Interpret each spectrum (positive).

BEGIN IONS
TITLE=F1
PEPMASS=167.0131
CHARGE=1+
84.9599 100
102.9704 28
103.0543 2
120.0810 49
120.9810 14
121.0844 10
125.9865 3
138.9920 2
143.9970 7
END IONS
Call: Likely calcium adduct ion: CaC5H7N2O2+. Retention 0.9 min.

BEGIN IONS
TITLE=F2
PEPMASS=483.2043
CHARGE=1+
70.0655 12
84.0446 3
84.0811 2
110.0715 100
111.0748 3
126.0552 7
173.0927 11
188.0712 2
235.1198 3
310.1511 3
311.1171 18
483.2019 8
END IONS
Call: C20H31N6O6S+; most likely C20H30N6O6S as [M+H]+. No structure assigned. This scan alone may not settle the call. Retention 0.9 min.
Chance of each structure for C20H30N6O6S [M+H]+: 0.17 CSCCC(NC(C)=O)C(=O)NC(Cc1cnc[nH]1)C(=O)N1CCCC1C(=O)NCC(=O)O (in silico) | 0.83 something else

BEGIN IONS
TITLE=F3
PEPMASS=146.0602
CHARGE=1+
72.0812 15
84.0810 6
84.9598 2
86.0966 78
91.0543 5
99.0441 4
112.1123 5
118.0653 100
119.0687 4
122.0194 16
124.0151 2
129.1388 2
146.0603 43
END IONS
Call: Precursor loses CO to 118.0653. The ion is C9H8NO+. This scan alone may not settle the call. Retention 0.9 min.
